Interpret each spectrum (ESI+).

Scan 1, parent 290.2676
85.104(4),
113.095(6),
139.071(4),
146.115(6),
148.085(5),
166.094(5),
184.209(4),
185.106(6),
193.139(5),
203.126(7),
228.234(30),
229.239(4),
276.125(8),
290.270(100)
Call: Best ion formula, uncertain: C16H36NO3+. A better scan would help confirm this. Elutes at 266 s.

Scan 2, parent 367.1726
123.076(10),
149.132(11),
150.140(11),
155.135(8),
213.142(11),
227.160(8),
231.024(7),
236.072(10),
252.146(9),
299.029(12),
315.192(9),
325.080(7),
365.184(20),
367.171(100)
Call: Best ion formula, uncertain: C17H28NaO7+. A better scan would help confirm this. Elutes at 266 s.

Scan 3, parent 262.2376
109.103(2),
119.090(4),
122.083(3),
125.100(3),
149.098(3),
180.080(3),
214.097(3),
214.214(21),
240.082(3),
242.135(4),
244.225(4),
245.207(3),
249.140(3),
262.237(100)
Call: Ion formula C14H32NO3+; adduct and structure open. A better scan would help confirm this. Elutes at 267 s.

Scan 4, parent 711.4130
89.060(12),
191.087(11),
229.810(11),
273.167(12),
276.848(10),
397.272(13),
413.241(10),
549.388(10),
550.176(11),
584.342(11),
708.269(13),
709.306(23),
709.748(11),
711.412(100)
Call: Best ion formula, uncertain: C32H64NaO15+. This ion alone may not settle the call. Elutes at 267 s.

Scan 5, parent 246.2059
117.058(6),
124.090(12),
130.033(8),
148.083(9),
156.167(6),
184.170(100) "C11H22NO+ (loss of C2H6O2)",
184.206(8) "C12H26N+ (loss of CH2O3)",
185.169(25),
197.113(8),
201.108(7),
210.086(7),
218.213(13),
227.220(6),
244.234(8)
Call: Ion C13H28NO3+, likely [M+H]+ of C13H27NO3; structure open. Elutes at 268 s.
Chance of each structure for C13H27NO3 [M+H]+: N-[2-(2-hydroxyethoxy)ethyl]nonanamide, CCCCCCCCC(=O)NCCOCCO, p=0.11; N-[2-(2-hydroxyethoxy)ethyl]-7-methyloctanamide, CC(C)CCCCCC(=O)NCCOCCO, p=0.04; other, p=0.85

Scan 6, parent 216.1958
87.043(2),
156.173(11),
174.153(3),
174.186(61) "C10H24NO+ (loss of C2H2O)",
175.190(5),
187.915(2),
188.166(2),
198.185(5) "C12H24NO+ (loss of H2O)",
216.196(100) "C12H26NO2+ precursor"
Call: Ion C12H26NO2+, likely [M+H]+ of C12H25NO2; structure open. A better scan would help confirm this. Elutes at 271 s.
Chance of each structure for C12H25NO2 [M+H]+: CC(=O)NCCCCCCCCCCO (in silico), p=0.13; CCCCCCCCN(CCO)C(C)=O (in silico), p=0.05; other, p=0.82

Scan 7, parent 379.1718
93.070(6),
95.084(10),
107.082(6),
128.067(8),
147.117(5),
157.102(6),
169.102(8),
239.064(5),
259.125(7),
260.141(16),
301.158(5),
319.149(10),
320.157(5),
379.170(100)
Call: Ion formula C18H28NaO7+; adduct and structure open. A better scan would help confirm this. Elutes at 271 s.

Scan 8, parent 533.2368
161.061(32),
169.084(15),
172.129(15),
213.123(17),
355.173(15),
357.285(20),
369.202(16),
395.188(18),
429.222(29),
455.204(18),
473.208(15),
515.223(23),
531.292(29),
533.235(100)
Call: Best ion formula, uncertain: C28H37O10+. A better scan would help confirm this. Elutes at 273 s.

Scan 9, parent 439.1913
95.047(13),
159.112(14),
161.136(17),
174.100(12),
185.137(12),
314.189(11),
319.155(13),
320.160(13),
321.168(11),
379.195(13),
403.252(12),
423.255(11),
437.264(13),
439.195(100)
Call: Best ion formula, uncertain: C20H32NaO9+. A better scan would help confirm this. Elutes at 273 s.

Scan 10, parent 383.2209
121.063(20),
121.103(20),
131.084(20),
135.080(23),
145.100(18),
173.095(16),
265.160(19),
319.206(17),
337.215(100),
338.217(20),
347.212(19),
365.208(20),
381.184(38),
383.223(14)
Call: Ion formula C24H31O4+; adduct and structure open. Elutes at 274 s.

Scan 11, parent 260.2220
156.178(3),
198.184(100) "C12H24NO+ (loss of C2H6O2)",
199.187(10),
216.194(3),
218.210(4),
251.141(3),
260.223(24) "C14H30NO3+ precursor"
Call: Ion C14H30NO3+, likely [M+H]+ of C14H29NO3; structure open. A better scan would help confirm this. Elutes at 274 s.
Chance of each structure for C14H29NO3 [M+H]+: N-[2-(2-hydroxyethoxy)ethyl]-N-octylacetamide, CCCCCCCCN(CCOCCO)C(C)=O, p=0.37; other, p=0.63

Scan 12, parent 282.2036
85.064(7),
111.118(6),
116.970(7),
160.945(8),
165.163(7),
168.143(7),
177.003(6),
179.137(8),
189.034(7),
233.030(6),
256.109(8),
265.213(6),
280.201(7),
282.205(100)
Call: Ion formula C14H29NNaO3+; adduct and structure open. This ion alone may not settle the call. Elutes at 276 s.

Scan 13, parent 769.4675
121.064(7) "C8H9O+",
135.080(7) "C9H11O+",
147.081(11) "C10H11O+",
171.080(5) "C12H11O+",
173.096(13) "C12H13O+",
321.221(16) "C23H29O+",
331.206(10) "C24H27O+",
339.232(5) "C23H31O2+",
349.216(20) "C24H29O2+",
350.218(5),
367.226(100) "C24H31O3+",
368.230(28),
385.237(87) "C24H33O4+",
386.240(25)
Call: Best ion formula, uncertain: C48H65O8+. Elutes at 277 s.

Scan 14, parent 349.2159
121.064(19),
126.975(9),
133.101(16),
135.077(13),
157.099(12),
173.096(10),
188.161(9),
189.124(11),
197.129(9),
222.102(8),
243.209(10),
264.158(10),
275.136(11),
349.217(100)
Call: Best ion formula, uncertain: C24H29O2+. May be an in-source fragment. Elutes at 278 s.

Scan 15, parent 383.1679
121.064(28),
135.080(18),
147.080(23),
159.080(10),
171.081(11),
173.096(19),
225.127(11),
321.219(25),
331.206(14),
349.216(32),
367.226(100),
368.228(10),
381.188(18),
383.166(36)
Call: Ion C17H28NaO8+, likely [M+Na]+ of C17H28O8; structure open. Much of the strong signal is not assigned to this ion. Elutes at 279 s.

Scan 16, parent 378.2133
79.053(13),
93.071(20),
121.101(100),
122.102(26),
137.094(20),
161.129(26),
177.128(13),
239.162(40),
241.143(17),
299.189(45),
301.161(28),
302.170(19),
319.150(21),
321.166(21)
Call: Best ion formula, uncertain: C17H32NO8+. A better scan would help confirm this. Elutes at 279 s.

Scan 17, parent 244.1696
81.070(1) "C6H9+",
95.085(1) "C7H11+",
118.066(1),
129.139(1),
136.956(1),
159.068(18) "C10H9NO+•",
160.070(1),
165.169(3),
172.076(5) "C11H10NO+ (loss of C5H12)",
173.080(1),
183.174(5),
184.184(1),
234.107(1),
244.169(100) "C16H22NO+ precursor"
Call: Ion C16H22NO+, likely [M+H]+ of C16H21NO; structure open. A better scan would help confirm this. Elutes at 279 s.
Chance of each structure for C16H21NO [M+H]+: HHQ, CCCCCCCc1cc(=O)c2ccccc2[nH]1, p=0.44; 2-(5-methylhexyl)-1H-quinolin-4-one, CC(C)CCCCc1cc(=O)c2ccccc2[nH]1, p=0.15; other, p=0.41

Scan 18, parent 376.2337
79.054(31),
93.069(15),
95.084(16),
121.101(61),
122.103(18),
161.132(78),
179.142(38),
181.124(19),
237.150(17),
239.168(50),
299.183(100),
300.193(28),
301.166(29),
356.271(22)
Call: Ion formula C18H34NO7+; adduct and structure open. A better scan would help confirm this. Elutes at 279 s.

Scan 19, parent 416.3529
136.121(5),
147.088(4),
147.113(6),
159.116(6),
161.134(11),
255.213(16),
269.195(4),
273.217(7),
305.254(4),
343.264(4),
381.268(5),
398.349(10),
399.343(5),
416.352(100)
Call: Best ion formula, uncertain: C27H46NO2+. Elutes at 280 s.

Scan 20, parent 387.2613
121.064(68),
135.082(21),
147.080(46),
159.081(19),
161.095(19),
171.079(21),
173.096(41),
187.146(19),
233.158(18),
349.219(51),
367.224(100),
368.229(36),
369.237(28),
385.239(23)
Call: Unknown. Elutes at 280 s.

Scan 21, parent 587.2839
89.063(5),
133.084(5),
157.124(8),
183.139(10),
225.177(5),
242.106(4),
261.195(7) "C16H25N2O+",
299.140(61) "C17H19N2O3+",
313.257(4),
342.194(5),
511.346(5),
585.259(12),
585.335(6),
587.286(100) "C33H39N4O6+ precursor"
Call: Ion C33H39N4O6+, likely [M+H]+ of C33H38N4O6; structure open. A better scan would help confirm this. Elutes at 281 s.
Chance of each structure for C33H38N4O6 [M+H]+: CC=C1C(=Cc2[nH]c(C=c3[nH]c(=CC4=NC(=O)C(CC)=C4C)c(C)c3CCC(=O)O)c(CCC(=O)O)c2C)N=C(O)C1C, p=0.15; CCC1=C(C)C(=O)NC1=Cc1[nH]c(C=c2[nH]c(=CC3=NC(=O)C(C)=C3CC)c(CCC(=O)O)c2C)c(C)c1CCC(=O)O, p=0.06; CCC1=C(C)C(C=c2[nH]c(=Cc3[nH]c(C=C4NC(=O)C(C)=C4CC)c(C)c3CCC(=O)O)c(CCC(=O)O)c2C)=NC1=O, p=0.06; other, p=0.73

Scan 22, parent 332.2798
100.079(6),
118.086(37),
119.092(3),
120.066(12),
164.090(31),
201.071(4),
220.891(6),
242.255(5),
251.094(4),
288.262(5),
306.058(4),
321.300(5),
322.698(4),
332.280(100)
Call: Best ion formula, uncertain: C18H38NO4+. Elutes at 281 s.

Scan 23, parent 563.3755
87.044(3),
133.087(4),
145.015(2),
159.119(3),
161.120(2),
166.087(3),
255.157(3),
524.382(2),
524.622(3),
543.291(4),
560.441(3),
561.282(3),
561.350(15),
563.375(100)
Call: Ion formula C27H56NaO10+; adduct and structure open. This ion alone may not settle the call. Elutes at 282 s.

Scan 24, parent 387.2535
121.064(19) "C8H9O+",
147.081(23) "C10H11O+",
159.079(7) "C11H11O+",
161.097(12) "C11H13O+",
173.096(18) "C12H13O+",
175.111(6) "C12H15O+",
213.128(23) "C15H17O+",
231.138(9) "C15H19O2+",
235.170(8),
349.217(8),
351.231(7) "C24H31O2+ (loss of 2 H2O)",
367.225(14),
369.242(23) "C24H33O3+ (loss of H2O)",
385.237(100)
Call: Ion formula C24H35O4+; adduct and structure open. Likely class: Steroids and steroid derivatives. May be an in-source fragment. Elutes at 282 s.

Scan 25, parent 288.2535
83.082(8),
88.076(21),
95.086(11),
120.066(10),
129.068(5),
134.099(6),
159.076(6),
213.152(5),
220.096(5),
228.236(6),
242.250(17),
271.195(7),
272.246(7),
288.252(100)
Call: Ion formula C16H34NO3+; adduct and structure open. Elutes at 285 s.

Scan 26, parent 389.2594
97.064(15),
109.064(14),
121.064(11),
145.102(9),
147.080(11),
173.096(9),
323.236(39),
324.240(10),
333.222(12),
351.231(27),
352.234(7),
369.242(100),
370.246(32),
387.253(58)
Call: Small ions: 145.102 C11H13+, 109.064 C7H9O+, 97.064 C6H9O+. Elutes at 286 s.

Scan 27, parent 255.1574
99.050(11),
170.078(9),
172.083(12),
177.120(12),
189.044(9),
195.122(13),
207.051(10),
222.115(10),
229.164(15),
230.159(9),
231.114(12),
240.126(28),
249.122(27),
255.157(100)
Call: Best ion formula, uncertain: C12H24NaO4+. A better scan would help confirm this. Much of the strong signal is not assigned to this ion. Elutes at 286 s.

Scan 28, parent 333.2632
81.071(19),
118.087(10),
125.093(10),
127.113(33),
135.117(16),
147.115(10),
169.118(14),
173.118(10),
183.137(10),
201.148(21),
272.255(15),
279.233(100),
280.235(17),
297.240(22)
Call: Ion formula C18H37O5+; adduct and structure open. A better scan would help confirm this. Elutes at 287 s.

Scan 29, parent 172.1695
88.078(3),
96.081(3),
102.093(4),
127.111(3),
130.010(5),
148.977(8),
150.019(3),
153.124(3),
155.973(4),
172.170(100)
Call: Best ion formula, uncertain: C10H22NO+. Elutes at 288 s.

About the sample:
Source: Homo sapiens
Mass spectrometer: maXis
Study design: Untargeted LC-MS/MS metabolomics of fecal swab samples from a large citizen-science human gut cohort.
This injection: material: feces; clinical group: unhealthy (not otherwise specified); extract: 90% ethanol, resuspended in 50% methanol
Data set: AmericanGut3K dataset
Keywords: Fecal
